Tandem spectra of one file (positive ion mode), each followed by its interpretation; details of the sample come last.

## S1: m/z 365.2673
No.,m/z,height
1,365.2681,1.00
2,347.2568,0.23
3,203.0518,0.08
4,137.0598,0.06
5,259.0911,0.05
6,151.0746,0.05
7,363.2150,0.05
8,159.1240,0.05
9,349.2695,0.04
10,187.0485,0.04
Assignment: Ion formula probably C22H37O4+. RT 547 s.

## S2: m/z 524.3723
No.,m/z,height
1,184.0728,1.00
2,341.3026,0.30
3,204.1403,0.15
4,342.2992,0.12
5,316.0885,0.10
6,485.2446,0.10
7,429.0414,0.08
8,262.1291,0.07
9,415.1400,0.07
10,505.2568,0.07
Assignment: Ion formula probably C26H55NO7P+. Likely class: Glycerophospholipids. Estimated probability 0.85. RT 564 s.
Assigned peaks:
m/z 342.2992 C20H40NO3+
m/z 341.3026 C21H41O3+
m/z 184.0728 C5H15NO4P+

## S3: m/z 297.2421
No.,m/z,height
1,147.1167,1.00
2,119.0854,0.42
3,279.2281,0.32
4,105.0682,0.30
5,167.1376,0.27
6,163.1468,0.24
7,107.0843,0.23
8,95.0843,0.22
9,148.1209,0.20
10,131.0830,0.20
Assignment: Ion C18H33O3+, likely [M+H]+ of C18H32O3; structure open. Estimated probability 0.77. RT 570 s.
Assigned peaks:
m/z 163.1468 C12H19+
m/z 147.1167 C11H15+
m/z 119.0854 C9H11+
m/z 107.0843 C8H11+
m/z 95.0843 C7H11+

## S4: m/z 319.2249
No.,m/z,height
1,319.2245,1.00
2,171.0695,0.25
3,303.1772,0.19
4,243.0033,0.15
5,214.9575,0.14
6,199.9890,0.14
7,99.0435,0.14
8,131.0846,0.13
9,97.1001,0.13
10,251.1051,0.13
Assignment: The ion is C18H32NaO3+. Another ion of the same compound would help confirm this. Much of the strong signal is not assigned to this ion. RT 571 s.

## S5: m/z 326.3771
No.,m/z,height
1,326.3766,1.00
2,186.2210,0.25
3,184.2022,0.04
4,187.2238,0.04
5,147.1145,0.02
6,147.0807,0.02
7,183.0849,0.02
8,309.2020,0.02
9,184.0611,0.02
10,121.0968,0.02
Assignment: Tentatively Didecyl-dimethylammonium, CCCCCCCCCC[N+](C)(C)CCCCCCCCCC or a related isomer (C22H48N, [M]+). Estimated probability 0.56. RT 613 s.
Assigned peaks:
m/z 326.3766 C22H48N+ (precursor)
m/z 186.2210 C12H28N+
Structure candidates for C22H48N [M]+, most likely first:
Didecyl-dimethylammonium, CCCCCCCCCC[N+](C)(C)CCCCCCCCCC: 56%
not listed: 44%

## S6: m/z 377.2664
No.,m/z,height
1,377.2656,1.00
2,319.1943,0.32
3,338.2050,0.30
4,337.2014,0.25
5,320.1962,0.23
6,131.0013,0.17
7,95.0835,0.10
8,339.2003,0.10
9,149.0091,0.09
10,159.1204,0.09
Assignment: Ion formula probably C23H37O4+. This scan alone may not settle the call. RT 613 s.

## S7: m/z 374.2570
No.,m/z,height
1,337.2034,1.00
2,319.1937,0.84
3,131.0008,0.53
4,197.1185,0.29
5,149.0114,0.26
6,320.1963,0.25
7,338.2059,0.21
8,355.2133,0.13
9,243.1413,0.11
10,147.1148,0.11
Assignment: No formula scored well. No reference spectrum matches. RT 613 s.

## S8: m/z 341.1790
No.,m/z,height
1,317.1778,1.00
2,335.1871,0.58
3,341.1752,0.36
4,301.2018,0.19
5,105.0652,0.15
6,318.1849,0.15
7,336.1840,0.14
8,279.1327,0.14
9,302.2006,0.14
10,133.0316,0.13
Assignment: No formula scored well. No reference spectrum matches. RT 627 s.

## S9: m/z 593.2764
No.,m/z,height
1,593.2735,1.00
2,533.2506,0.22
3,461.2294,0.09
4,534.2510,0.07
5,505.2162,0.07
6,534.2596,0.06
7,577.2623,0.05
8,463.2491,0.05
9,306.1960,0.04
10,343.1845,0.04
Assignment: Ion formula probably C35H37N4O5+. This scan alone may not settle the call. RT 647 s.

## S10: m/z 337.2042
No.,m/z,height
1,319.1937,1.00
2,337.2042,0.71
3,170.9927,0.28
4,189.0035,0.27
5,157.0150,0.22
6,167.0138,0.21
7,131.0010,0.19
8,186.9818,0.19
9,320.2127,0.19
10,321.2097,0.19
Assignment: Mass differences fit H2O to 319.1937. Tentative formulas, best first: C19H30ClN2O+, score 0.08. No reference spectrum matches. RT 655 s.

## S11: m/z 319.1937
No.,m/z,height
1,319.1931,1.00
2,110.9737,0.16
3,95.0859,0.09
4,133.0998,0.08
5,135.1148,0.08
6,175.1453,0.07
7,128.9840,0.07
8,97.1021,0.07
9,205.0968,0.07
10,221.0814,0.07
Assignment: Small ions: 97.1021 C7H13+, 95.0859 C7H11+. No formula scored well. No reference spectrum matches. RT 659 s.

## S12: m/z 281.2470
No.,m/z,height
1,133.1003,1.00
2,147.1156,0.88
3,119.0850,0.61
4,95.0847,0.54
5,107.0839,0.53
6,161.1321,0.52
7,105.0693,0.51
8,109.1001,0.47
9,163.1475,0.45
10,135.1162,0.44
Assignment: Ion C18H33O2+, likely [M+H]+ of C18H32O2; structure open. Estimated probability 0.81. RT 659 s.
Assigned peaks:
m/z 163.1475 C12H19+
m/z 147.1156 C11H15+
m/z 135.1162 C10H15+
m/z 133.1003 C10H13+
m/z 119.0850 C9H11+
m/z 109.1001 C8H13+
m/z 107.0839 C8H11+
m/z 105.0693 C8H9+
m/z 95.0847 C7H11+

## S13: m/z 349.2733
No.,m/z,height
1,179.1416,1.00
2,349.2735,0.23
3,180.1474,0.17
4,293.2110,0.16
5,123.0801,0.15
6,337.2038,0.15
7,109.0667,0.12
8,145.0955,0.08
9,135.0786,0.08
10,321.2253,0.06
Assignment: Ion C22H37O3+, likely [M+H]+ of C22H36O3; structure open. Estimated probability 0.79. RT 667 s.
Assigned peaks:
m/z 349.2735 C22H37O3+ (precursor)
m/z 293.2110 C18H29O3+ (loss of C4H8)
m/z 179.1416 C12H19O+
m/z 123.0801 C8H11O+
Structure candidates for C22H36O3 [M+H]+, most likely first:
CCCC=Cc1oc(CCCCCCCCCCC(=O)O)c(C)c1C: 22%
12,15-Epoxy-13,14-dimethyleicosa-10,12,14-trienoic acid, CCCCCc1oc(C=CCCCCCCCCC(=O)O)c(C)c1C: 13%
not listed: 65%

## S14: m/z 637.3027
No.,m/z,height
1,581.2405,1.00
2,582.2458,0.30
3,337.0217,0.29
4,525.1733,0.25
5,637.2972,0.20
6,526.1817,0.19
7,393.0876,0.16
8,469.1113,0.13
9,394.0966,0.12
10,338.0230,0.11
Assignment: Ion formula probably C23H46N6NaO13+. This scan alone may not settle the call. Estimated probability 0.78. RT 707 s.
Assigned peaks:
m/z 637.2972 C23H46N6NaO13+ (precursor)
m/z 581.2405 C19H38N6NaO13+ (loss of C4H8)
m/z 525.1733 C15H30N6NaO13+
m/z 469.1113 C11H22N6NaO13+
m/z 393.0876 C10H18N4NaO11+
Structure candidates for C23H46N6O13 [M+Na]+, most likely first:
Neomycin, NCC1OC(OC2C(CO)OC(OC3C(O)C(N)CC(N)C3OC3OC(CN)C(O)C(O)C3N)C2O)C(N)C(O)C1O: 19%
not listed: 81%

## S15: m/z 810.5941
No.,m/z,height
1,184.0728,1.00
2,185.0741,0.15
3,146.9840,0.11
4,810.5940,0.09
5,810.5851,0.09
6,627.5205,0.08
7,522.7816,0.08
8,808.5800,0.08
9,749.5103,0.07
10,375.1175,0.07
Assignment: Likely the lipid PC 38:4 (C46H84NO8P, [M+H]+). Estimated probability 0.74. RT 741 s.
Assigned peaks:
m/z 810.5940 C46H85NO8P+ (precursor)
m/z 184.0728 C5H15NO4P+
m/z 146.9840 C4H4O4P+

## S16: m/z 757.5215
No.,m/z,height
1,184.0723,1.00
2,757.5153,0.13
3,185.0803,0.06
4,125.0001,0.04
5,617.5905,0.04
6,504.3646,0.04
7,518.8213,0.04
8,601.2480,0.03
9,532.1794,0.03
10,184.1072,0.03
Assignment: A weak lead: SM 39:9;O2, C44H73N2O6P, [M+H]+. Estimated probability 0.55. RT 749 s.
Assigned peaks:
m/z 184.0723 C5H15NO4P+
m/z 125.0001 C2H6O4P+

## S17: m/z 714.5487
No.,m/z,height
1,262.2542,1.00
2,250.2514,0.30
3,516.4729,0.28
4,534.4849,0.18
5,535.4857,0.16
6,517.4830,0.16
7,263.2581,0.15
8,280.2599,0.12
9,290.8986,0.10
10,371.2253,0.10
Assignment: The ion is C40H76NO9+. RT 752 s.

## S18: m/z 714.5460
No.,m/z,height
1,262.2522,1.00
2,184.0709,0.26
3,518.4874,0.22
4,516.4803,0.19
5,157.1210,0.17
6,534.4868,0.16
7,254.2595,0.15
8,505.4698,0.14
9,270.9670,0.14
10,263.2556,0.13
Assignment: A weak lead: HexCer 34:2;O3, C40H75NO9, [M+H]+. Estimated probability 0.58. RT 754 s.
Assigned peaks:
m/z 534.4868 C34H64NO3+
m/z 518.4874 C34H64NO2+
m/z 262.2522 C18H32N+
m/z 157.1210 C9H17O2+

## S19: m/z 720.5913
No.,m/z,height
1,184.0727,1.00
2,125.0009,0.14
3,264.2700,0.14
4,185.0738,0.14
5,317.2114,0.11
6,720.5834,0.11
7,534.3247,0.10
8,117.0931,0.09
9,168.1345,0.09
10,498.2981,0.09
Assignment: Likely the lipid PC O-32:0 (C40H82NO7P, [M+H]+). Estimated probability 0.74. RT 773 s.
Assigned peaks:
m/z 720.5834 C40H83NO7P+ (precursor)
m/z 317.2114 C20H29O3+
m/z 184.0727 C5H15NO4P+

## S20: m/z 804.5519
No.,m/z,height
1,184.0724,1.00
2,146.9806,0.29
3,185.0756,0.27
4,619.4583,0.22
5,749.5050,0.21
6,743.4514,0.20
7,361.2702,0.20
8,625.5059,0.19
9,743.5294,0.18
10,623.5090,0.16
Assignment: Ion C46H79NO8P+, likely [M+H]+ of C46H78NO8P; structure open. Likely class: Glycerophospholipids. Estimated probability 0.74. RT 773 s.
Assigned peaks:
m/z 749.5050 C43H74O8P+ (loss of C3H5N)
m/z 361.2702 C23H37O3+
m/z 184.0724 C5H15NO4P+

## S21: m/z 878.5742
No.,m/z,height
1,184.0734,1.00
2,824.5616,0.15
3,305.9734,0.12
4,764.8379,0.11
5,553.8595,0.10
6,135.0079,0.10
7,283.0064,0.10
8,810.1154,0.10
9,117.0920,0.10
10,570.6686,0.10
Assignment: Ion C52H81NO8P+, likely [M+H]+ of C52H80NO8P; structure open. This scan alone may not settle the call. Estimated probability 0.70. RT 773 s.
Assigned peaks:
m/z 824.5616 C49H79NO7P+ (loss of C3H2O)
m/z 184.0734 C5H15NO4P+

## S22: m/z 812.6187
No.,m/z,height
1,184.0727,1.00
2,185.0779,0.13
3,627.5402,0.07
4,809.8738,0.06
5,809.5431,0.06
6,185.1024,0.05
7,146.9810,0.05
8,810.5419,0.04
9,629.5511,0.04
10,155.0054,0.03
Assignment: Ion C46H87NO8P+, likely [M+H]+ of C46H86NO8P; structure open. Likely class: Glycerophospholipids. Estimated probability 0.94. RT 782 s.
Assigned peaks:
m/z 184.0727 C5H15NO4P+

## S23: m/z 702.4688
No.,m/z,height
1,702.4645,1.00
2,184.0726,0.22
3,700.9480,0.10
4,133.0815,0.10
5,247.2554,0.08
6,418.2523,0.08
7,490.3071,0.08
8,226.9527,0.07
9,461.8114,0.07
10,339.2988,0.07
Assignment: Likely the lipid PS 31:1 (C37H70NO10P, [M+H-H2O]+). RT 794 s.

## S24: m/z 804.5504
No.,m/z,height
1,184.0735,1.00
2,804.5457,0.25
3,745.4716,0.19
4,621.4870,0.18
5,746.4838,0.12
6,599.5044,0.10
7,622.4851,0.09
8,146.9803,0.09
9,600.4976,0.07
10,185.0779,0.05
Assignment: Likely the lipid PC 38:7 (C46H78NO8P, [M+H]+). Estimated probability 0.87. RT 795 s.
Assigned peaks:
m/z 804.5457 C46H79NO8P+ (precursor)
m/z 746.4838 C43H71O8P+•
m/z 600.4976 C38H66NO4+
m/z 184.0735 C5H15NO4P+

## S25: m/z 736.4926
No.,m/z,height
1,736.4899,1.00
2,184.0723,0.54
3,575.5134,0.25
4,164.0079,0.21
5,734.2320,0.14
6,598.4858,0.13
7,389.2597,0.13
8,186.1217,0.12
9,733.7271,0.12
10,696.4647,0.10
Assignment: Ion formula probably C41H71NO8P+. This scan alone may not settle the call. RT 802 s.

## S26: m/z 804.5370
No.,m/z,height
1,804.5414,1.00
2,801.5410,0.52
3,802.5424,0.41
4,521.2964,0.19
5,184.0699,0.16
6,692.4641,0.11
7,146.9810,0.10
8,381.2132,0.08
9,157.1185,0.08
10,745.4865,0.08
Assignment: Ion formula probably C42H79NO11P+. RT 815 s.

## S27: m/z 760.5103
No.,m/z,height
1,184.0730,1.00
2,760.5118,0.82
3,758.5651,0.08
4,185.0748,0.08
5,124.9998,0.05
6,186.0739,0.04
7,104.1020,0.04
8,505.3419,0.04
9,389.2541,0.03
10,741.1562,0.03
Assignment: A weak lead: PS 34:2, C40H74NO10P, [M+H]+. Estimated probability 0.58. RT 826 s.
Assigned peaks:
m/z 760.5118 C40H75NO10P+ (precursor)
m/z 186.0739 C8H12NO4+
m/z 184.0730 C5H15NO4P+
m/z 124.9998 C2H6O4P+

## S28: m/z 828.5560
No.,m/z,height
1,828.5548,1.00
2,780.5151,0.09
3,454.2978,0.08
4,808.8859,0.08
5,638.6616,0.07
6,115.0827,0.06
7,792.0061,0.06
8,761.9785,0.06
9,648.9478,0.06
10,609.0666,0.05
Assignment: Ion formula probably C46H80NNaO8P+. Another ion of the same compound would help confirm this. RT 838 s.

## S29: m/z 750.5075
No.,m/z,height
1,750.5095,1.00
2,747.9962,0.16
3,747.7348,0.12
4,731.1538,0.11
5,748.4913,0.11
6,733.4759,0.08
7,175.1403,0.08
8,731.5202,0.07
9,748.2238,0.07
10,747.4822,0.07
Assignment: Ion formula probably C42H73NO8P+. This scan alone may not settle the call. RT 840 s.

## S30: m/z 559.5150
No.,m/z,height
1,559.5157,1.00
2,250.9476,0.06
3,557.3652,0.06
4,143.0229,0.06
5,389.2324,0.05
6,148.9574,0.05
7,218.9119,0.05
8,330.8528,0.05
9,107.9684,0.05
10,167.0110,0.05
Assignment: Ion formula probably C34H68N2NaO2+. Another ion of the same compound would help confirm this. RT 844 s.

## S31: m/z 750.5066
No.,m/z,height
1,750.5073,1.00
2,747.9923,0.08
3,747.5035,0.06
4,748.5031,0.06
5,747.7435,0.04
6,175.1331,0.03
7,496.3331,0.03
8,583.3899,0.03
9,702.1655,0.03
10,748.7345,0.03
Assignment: Ion formula probably C42H73NO8P+. This scan alone may not settle the call. RT 845 s.

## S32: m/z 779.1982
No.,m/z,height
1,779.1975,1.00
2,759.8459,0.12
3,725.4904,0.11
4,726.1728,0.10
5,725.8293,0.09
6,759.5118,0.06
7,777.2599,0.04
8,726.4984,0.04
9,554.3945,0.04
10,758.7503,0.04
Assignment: Ion formula probably C33H40NaO20+. RT 887 s.

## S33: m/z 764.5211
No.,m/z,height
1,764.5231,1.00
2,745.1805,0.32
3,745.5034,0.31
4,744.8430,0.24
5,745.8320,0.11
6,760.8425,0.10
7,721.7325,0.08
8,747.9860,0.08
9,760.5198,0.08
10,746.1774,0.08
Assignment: Ion formula probably C43H75NO8P+. This scan alone may not settle the call. RT 890 s.

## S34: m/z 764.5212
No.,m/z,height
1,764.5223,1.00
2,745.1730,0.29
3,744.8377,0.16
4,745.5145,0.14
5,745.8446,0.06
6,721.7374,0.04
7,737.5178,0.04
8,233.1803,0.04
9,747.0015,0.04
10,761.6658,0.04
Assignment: Ion formula probably C43H75NO8P+. This scan alone may not settle the call. RT 893 s.

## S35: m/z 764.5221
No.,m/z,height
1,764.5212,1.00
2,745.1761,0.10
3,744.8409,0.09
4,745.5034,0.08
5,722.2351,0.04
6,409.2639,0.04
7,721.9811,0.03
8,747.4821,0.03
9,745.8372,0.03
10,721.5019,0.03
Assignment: Ion formula probably C43H75NO8P+. This scan alone may not settle the call. RT 895 s.

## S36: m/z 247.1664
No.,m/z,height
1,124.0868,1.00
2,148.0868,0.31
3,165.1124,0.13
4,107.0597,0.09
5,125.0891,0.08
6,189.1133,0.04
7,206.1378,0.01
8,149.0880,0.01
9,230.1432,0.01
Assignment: Ion formula probably C12H19N6+. Estimated probability 0.74. RT 976 s.
Assigned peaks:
m/z 165.1124 C8H13N4+ (loss of C4H6N2)
m/z 148.0868 C8H10N3+ (loss of C4H9N3)
m/z 124.0868 C6H10N3+
m/z 107.0597 C6H7N2+

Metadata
Source given for the study: Mus musculus
Instrument: maXis
Preparation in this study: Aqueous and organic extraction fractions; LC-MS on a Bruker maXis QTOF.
Material: chow diet
Extract: aqueous
Title: Mouse dataset
Repository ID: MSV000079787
